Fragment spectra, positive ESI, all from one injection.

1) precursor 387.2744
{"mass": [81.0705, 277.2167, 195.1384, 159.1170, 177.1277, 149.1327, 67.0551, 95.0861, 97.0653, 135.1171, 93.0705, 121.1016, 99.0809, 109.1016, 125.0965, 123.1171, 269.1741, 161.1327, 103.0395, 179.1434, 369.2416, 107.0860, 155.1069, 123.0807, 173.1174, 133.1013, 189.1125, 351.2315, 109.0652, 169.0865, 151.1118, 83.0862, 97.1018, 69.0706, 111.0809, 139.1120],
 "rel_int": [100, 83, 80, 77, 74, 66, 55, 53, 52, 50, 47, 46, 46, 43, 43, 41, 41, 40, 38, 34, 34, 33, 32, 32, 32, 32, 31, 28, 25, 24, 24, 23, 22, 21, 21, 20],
 "annotation": ["C6H9+", "C18H29O2+ loss of C3H10O4", "C12H19O2+ loss of C9H20O4", "C12H15+", "C12H17O+", "C11H17+", "C5H7+", "C7H11+", "C6H9O+", "C10H15+", "C7H9+", "C9H13+", "C6H11O+", "C8H13+", "C8H13O+", "C9H15+", "", "C12H17+", "C4H7O3+", "C12H19O+", "", "C8H11+", "C9H15O2+", "C8H11O+", "C9H17O3+", "C10H13+", "C9H17O4+ loss of C12H22O2", "", "C7H9O+", "C9H13O3+", "C10H15O+", "C6H11+", "C7H13+", "C5H9+", "C7H11O+", "C9H15O+"]}
What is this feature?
Tentatively the lipid MG 18:2;O2 (C21H38O6, [M+H]+). (p = 0.51). RT 12.4 min.

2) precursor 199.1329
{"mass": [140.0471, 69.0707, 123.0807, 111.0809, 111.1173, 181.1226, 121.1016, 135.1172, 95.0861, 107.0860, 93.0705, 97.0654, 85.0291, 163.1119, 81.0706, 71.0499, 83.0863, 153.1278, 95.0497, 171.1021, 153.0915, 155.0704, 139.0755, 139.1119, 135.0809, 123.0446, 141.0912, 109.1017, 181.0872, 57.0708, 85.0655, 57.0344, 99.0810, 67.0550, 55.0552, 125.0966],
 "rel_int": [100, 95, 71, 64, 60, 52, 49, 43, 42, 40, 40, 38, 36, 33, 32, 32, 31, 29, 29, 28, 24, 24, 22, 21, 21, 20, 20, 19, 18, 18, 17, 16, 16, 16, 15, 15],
 "annotation": ["", "C5H9+ loss of C6H10O3", "C8H11O+ loss of C3H8O2", "C7H11O+ loss of C4H8O2", "C8H15+ loss of C3H4O3", "C11H17O2+ loss of H2O", "C9H13+ loss of C2H6O3", "C10H15+ loss of CH2O2 + H2O", "C7H11+ loss of C4H8O3", "C8H11+ loss of C3H8O3", "C7H9+ loss of C4H10O3", "C6H9O+ loss of C5H10O2", "C4H5O2+ loss of C7H14O", "C11H15O+ loss of 2 H2O", "C6H9+ loss of C5H10O3", "C4H7O+ loss of C7H12O2", "C6H11+ loss of C5H8O3", "C10H17O+ loss of CH2O2", "C6H7O+ loss of C5H12O2", "C9H15O3+ loss of C2H4", "C9H13O2+ loss of C2H6O", "C8H11O3+ loss of C3H8", "C8H11O2+ loss of C3H8O", "C9H15O+ loss of C2H4O2", "C9H11O+ loss of C2H8O2", "", "C8H13O2+ loss of C3H6O", "C8H13+ loss of C3H6O3", "", "C4H9+ loss of C7H10O3", "C5H9O+ loss of C6H10O2", "C3H5O+ loss of C8H14O2", "C6H11O+ loss of C5H8O2", "C5H7+ loss of C6H12O3", "C4H7+ loss of C7H12O3", "C8H13O+ loss of C3H6O2"]}
What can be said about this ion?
Likely formula C11H18O3 ([M+H]+, ion C11H19O3+). (p = 0.89). RT 12.4 min.

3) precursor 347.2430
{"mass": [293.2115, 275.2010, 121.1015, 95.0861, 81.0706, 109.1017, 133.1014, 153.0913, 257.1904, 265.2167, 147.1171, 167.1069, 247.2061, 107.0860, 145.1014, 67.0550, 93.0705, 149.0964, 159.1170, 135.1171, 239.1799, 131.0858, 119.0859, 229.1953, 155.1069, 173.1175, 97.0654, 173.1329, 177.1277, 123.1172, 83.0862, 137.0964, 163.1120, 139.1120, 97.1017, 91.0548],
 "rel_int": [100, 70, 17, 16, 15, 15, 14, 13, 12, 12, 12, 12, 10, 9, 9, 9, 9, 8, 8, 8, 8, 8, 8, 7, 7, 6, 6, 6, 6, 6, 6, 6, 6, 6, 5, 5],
 "annotation": ["C18H29O3+ loss of 3 H2O", "C18H27O2+ loss of H8O4", "C9H13+", "C7H11+", "C6H9+", "C8H13+", "C10H13+", "C9H13O2+ loss of C9H22O4", "C18H25O+ loss of H10O5", "C17H29O2+ loss of CH6O4", "C11H15+", "C10H15O2+ loss of C8H20O4", "C17H27O+ loss of CH8O5", "C8H11+", "C11H13+", "C5H7+", "C7H9+", "C10H13O+ loss of C8H22O5", "C12H15+ loss of C6H20O6", "C10H15+", "", "C10H11+", "C9H11+", "C17H25+ loss of CH10O6", "C9H15O2+ loss of C9H20O4", "C9H17O3+ loss of C9H18O3", "C6H9O+", "C13H17+ loss of C5H18O6", "C12H17O+ loss of C6H18O5", "C9H15+", "C6H11+", "C9H13O+", "C11H15O+ loss of C7H20O5", "C9H15O+", "C7H13+", "C7H7+"]}
Identity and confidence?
Likely formula C18H34O6 ([M+H]+, ion C18H35O6+). Class: Fatty Acyls. (p = 0.99). RT 12.4 min.
Structure candidates for C18H34O6 [M+H]+, most likely first: Phloionic acid, O=C(O)CCCCCCCC(O)C(O)CCCCCCCC(=O)O (0.30); none of these (0.70)

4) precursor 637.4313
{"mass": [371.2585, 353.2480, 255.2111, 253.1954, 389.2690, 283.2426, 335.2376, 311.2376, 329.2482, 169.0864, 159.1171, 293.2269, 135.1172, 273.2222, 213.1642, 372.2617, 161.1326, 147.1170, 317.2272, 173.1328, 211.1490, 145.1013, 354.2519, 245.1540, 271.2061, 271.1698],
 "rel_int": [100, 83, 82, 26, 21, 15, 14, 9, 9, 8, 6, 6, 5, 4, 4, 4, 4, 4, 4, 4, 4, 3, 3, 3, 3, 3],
 "annotation": ["C24H35O3+", "", "C19H27+", "C19H25+", "C24H37O4+", "C21H31+", "C24H31O+", "C22H31O+", "C22H33O2+", "C9H13O3+", "C12H15+", "C22H29+", "C10H15+", "C19H29O+", "C16H21+", "", "", "", "", "", "", "", "", "", "", ""]}
Annotation?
Best ion formula, uncertain: C36H61O9+. (p = 0.56). RT 12.3 min.

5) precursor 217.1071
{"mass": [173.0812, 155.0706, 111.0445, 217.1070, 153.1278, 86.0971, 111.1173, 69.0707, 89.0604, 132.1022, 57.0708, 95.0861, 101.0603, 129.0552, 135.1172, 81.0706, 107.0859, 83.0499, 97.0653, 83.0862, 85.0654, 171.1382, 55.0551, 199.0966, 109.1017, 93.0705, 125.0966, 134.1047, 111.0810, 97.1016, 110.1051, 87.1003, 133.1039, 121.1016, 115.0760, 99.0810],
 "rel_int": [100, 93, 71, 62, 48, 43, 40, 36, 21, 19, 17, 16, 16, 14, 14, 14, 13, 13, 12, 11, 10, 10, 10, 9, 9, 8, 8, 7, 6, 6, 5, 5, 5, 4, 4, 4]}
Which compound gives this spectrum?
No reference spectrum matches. No confident formula. Losses from the precursor: C5H8O4 to 85.0654. Fragments with one fitting formula: 129.0552 C6H9O3+, 125.0966 C8H13O+, 111.1173 C8H15+, 111.0810 C7H11O+, 111.0445 C6H7O2+, 109.1017 C8H13+, 107.0859 C8H11+, 101.0603 C5H9O2+, 97.1016 C7H13+, 97.0653 C6H9O+, 95.0861 C7H11+, 93.0705 C7H9+, 89.0604 C4H9O2+, 86.0971 C5H12N+, 85.0654 C5H9O+, 83.0862 C6H11+, 83.0499 C5H7O+, 81.0706 C6H9+, 69.0707 C5H9+, 57.0708 C4H9+, 55.0551 C4H7+. RT 12.3 min.

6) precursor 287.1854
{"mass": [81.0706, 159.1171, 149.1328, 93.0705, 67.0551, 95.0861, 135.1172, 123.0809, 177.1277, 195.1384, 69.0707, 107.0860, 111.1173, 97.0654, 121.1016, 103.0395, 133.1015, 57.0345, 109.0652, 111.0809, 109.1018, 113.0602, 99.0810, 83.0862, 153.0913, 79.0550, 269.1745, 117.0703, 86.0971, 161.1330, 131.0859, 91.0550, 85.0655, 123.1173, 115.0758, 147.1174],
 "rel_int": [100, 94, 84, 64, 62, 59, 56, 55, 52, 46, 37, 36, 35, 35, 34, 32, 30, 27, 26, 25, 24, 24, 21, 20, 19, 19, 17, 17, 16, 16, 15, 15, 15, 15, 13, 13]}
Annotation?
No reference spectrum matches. No confident formula. Fragments with one fitting formula: 149.1328 C11H17+, 147.1174 C11H15+, 135.1172 C10H15+, 123.1173 C9H15+, 123.0809 C8H11O+, 121.1016 C9H13+, 115.0758 C6H11O2+, 113.0602 C6H9O2+, 111.1173 C8H15+, 111.0809 C7H11O+, 109.1018 C8H13+, 109.0652 C7H9O+, 107.0860 C8H11+, 103.0395 C4H7O3+, 99.0810 C6H11O+, 97.0654 C6H9O+, 95.0861 C7H11+, 93.0705 C7H9+, 91.0550 C7H7+, 86.0971 C5H12N+, 85.0655 C5H9O+, 83.0862 C6H11+, 81.0706 C6H9+, 79.0550 C6H7+, 69.0707 C5H9+, 67.0551 C5H7+, 57.0345 C3H5O+. RT 12.3 min.

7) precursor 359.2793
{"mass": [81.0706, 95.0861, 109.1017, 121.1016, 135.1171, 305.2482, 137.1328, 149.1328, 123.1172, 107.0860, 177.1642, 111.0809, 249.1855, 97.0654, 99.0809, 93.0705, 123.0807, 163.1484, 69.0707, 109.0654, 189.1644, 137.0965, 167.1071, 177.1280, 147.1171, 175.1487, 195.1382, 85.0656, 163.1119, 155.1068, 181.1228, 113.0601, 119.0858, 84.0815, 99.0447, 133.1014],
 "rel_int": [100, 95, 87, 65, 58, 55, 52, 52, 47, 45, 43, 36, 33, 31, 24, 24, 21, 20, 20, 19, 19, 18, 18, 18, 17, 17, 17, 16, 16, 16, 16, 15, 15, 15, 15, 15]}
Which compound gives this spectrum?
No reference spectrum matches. No confident formula. Losses from the precursor: 3 H2O to 305.2482. Fragments with one fitting formula: 149.1328 C11H17+, 147.1171 C11H15+, 137.1328 C10H17+, 135.1171 C10H15+, 133.1014 C10H13+, 123.1172 C9H15+, 121.1016 C9H13+, 119.0858 C9H11+, 113.0601 C6H9O2+, 111.0809 C7H11O+, 109.1017 C8H13+, 109.0654 C7H9O+, 107.0860 C8H11+, 99.0809 C6H11O+, 99.0447 C5H7O2+, 97.0654 C6H9O+, 95.0861 C7H11+, 93.0705 C7H9+, 85.0656 C5H9O+, 84.0815 C5H10N+, 81.0706 C6H9+, 69.0707 C5H9+. RT 12.4 min.

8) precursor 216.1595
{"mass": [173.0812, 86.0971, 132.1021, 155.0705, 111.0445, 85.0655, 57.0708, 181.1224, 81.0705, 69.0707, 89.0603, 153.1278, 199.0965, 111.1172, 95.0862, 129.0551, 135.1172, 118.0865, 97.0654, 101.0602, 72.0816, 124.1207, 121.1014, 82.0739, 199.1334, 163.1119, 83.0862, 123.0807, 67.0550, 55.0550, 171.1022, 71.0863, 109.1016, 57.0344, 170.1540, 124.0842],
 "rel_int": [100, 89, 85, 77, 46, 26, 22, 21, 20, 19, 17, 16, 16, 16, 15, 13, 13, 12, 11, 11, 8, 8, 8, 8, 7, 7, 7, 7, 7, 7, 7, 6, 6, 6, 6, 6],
 "annotation": ["", "C5H12N+ loss of C6H10O3", "C6H14NO2+ loss of C5H8O", "", "C6H7O2+ loss of C5H15NO", "C5H9O+ loss of C6H13NO2", "C4H9+ loss of C7H13NO3", "C11H17O2+ loss of H2O + NH3", "C6H9+ loss of C5H13NO3", "C5H9+ loss of C6H13NO3", "", "C10H17O+ loss of CH5NO2", "", "C8H15+ loss of C3H7NO3", "C7H11+ loss of C4H11NO3", "C6H9O3+ loss of C5H13N", "C10H15+ loss of CH7NO3", "C5H12NO2+ loss of C6H10O", "C6H9O+ loss of C5H13NO2", "C5H9O2+ loss of C6H13NO", "C4H10N+ loss of C7H12O3", "", "C9H13+ loss of C2H9NO3", "", "C11H19O3+ loss of NH3", "C11H15O+ loss of 2 H2O + NH3", "C6H11+ loss of C5H11NO3", "C8H11O+ loss of C3H11NO2", "C5H7+ loss of C6H15NO3", "C4H7+ loss of C7H15NO3", "C9H15O3+ loss of C2H7N", "C5H11+ loss of C6H11NO3", "C8H13+ loss of C3H9NO3", "C3H5O+ loss of C8H17NO2", "C10H20NO+ loss of CH2O2", ""]}
Best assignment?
Likely formula C11H21NO3 ([M+H]+, ion C11H22NO3+). Class: Carboxylic acids and derivatives. (p = 0.98). RT 12.4 min.

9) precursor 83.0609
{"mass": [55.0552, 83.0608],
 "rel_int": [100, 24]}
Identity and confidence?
Likely formula C4H6N2 ([M+H]+, ion C4H7N2+). RT 12.3 min.

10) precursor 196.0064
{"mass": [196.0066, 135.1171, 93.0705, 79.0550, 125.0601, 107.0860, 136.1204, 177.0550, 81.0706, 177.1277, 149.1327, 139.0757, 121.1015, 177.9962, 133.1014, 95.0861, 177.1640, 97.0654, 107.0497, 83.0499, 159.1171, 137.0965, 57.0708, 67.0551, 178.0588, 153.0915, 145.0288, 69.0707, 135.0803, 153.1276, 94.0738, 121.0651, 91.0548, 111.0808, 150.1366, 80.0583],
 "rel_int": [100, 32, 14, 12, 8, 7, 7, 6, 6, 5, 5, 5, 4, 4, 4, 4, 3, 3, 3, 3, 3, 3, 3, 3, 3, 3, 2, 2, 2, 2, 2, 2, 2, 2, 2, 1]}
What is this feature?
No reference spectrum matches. No confident formula. Losses from the precursor: H2O to 177.9962. RT 12.4 min.

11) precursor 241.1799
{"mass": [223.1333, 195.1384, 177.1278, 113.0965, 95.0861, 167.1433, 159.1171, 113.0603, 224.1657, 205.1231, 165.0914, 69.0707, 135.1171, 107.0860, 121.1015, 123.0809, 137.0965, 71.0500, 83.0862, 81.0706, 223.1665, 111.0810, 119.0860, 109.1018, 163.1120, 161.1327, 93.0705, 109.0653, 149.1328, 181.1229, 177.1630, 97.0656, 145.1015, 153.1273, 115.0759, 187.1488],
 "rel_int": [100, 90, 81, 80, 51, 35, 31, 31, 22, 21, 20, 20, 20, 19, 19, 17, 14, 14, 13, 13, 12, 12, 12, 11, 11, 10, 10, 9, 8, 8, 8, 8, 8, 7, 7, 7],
 "annotation": ["", "C12H19O2+ loss of C2H6O", "C12H17O+ loss of C2H8O2", "C7H13O+ loss of C7H12O2", "C7H11+ loss of C7H14O3", "C11H19O+ loss of C3H6O2", "C12H15+ loss of C2H10O3", "C6H9O2+ loss of C8H16O", "", "", "", "C5H9+ loss of C9H16O3", "C10H15+ loss of C4H10O3", "C8H11+ loss of C6H14O3", "C9H13+ loss of C5H12O3", "C8H11O+ loss of C6H14O2", "C9H13O+ loss of C5H12O2", "C4H7O+ loss of C10H18O2", "C6H11+ loss of C8H14O3", "C6H9+ loss of C8H16O3", "", "C7H11O+ loss of C7H14O2", "C9H11+ loss of C5H14O3", "C8H13+ loss of C6H12O3", "C11H15O+ loss of C3H10O2", "C12H17+ loss of C2H8O3", "C7H9+ loss of C7H16O3", "C7H9O+ loss of C7H16O2", "C11H17+ loss of C3H8O3", "C11H17O2+ loss of C3H8O", "", "C6H9O+ loss of C8H16O2", "C11H13+ loss of C3H12O3", "C10H17O+ loss of C4H8O2", "C6H11O2+ loss of C8H14O", "C14H19+ loss of 3 H2O"]}
Identity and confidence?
Likely formula C14H24O3 ([M+H]+, ion C14H25O3+). (p = 0.82). RT 12.3 min.

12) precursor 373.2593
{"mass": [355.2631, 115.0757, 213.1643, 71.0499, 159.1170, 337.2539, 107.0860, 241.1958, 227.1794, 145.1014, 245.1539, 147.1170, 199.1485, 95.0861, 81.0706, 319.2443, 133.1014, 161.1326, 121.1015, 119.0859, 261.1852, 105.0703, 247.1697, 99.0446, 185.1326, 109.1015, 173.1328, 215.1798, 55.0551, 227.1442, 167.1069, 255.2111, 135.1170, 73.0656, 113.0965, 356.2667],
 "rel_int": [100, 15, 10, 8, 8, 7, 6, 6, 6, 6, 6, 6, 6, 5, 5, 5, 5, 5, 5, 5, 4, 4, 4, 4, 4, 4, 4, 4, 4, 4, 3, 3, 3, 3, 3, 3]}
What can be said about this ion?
Best ion formula, uncertain: C20H37O6+. This scan alone may not settle the call. Much of the strong signal is not assigned to this ion. RT 12.4 min.

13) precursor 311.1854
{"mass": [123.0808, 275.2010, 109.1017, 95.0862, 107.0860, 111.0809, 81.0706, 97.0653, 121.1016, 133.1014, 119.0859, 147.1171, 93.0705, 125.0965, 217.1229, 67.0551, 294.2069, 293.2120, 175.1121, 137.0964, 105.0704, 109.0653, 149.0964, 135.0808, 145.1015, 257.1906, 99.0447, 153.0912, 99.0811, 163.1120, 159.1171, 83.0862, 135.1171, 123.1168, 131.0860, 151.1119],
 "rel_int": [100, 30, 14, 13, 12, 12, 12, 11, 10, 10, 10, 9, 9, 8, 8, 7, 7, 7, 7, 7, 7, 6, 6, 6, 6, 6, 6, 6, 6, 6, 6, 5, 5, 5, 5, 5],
 "annotation": ["C8H11O+ loss of C9H16O4", "", "C8H13+", "C7H11+", "C8H11+", "C7H11O+", "C6H9+", "C6H9O+", "C9H13+ loss of C8H14O5", "C10H13+ loss of C7H14O5", "C9H11+ loss of C8H16O5", "C11H15+ loss of C6H12O5", "C7H9+", "C8H13O+ loss of C9H14O4", "C14H17O2+ loss of C3H10O3", "C5H7+", "", "", "C12H15O+ loss of C5H12O4", "C9H13O+ loss of C8H14O4", "C8H9+", "C7H9O+", "C10H13O+ loss of C7H14O4", "C9H11O+ loss of C8H16O4", "C11H13+ loss of C6H14O5", "", "C5H7O2+", "C9H13O2+ loss of C8H14O3", "C6H11O+", "C11H15O+ loss of C6H12O4", "C12H15+ loss of C5H12O5", "C6H11+", "C10H15+ loss of C7H12O5", "C9H15+ loss of C8H12O5", "C10H11+ loss of C7H16O5", "C10H15O+ loss of C7H12O4"]}
Identity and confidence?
Best ion formula, uncertain: C17H27O5+. (p = 0.78). RT 12.3 min.

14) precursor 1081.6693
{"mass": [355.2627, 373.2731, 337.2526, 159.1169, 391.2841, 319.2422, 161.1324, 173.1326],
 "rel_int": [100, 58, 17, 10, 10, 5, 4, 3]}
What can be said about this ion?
Best ion formula, uncertain: C58H97O18+. RT 12.2 min.

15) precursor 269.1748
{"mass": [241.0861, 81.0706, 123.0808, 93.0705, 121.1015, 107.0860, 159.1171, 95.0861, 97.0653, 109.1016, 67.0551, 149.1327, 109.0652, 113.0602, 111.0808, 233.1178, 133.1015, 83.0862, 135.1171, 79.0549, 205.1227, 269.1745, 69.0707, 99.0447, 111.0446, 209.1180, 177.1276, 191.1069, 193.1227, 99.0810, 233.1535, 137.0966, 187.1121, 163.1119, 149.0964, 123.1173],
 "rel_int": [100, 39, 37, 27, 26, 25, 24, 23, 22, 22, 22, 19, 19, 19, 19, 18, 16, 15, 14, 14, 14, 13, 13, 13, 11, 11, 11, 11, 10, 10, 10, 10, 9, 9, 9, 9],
 "annotation": ["", "C6H9+ loss of C9H16O4", "C8H11O+ loss of C7H14O3", "C7H9+ loss of C8H16O4", "C9H13+ loss of C6H12O4", "C8H11+ loss of C7H14O4", "C12H15+ loss of C3H10O4", "C7H11+ loss of C8H14O4", "C6H9O+ loss of C9H16O3", "C8H13+ loss of C7H12O4", "C5H7+", "C11H17+ loss of C4H8O4", "C7H9O+ loss of C8H16O3", "C6H9O2+ loss of C9H16O2", "C7H11O+ loss of C8H14O3", "", "C10H13+ loss of C5H12O4", "C6H11+ loss of C9H14O4", "C10H15+ loss of C5H10O4", "C6H7+ loss of C9H18O4", "C13H17O2+ loss of C2H8O2", "C15H25O4+ precursor", "C5H9+", "C5H7O2+ loss of C10H18O2", "C6H7O2+ loss of C9H18O2", "C12H17O3+ loss of C3H8O", "C12H17O+ loss of C3H8O3", "C12H15O2+ loss of C3H10O2", "C12H17O2+ loss of C3H8O2", "C6H11O+ loss of C9H14O3", "C15H21O2+ loss of 2 H2O", "C9H13O+ loss of C6H12O3", "C13H15O+ loss of C2H10O3", "C11H15O+ loss of C4H10O3", "C10H13O+ loss of C5H12O3", "C9H15+ loss of C6H10O4"]}
Best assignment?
Ion formula C15H25O4+; adduct and structure open. (p = 0.98). RT 12.4 min.

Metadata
Organism: Mus musculus
MS platform: Q-Exactive
Study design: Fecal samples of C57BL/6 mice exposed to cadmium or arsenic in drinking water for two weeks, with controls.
Method: nanoLC Q-Exactive positive DDA
Time: 2 weeks exposure
Material: feces
Strain: C57BL/6
Medium: drinking water
Dataset: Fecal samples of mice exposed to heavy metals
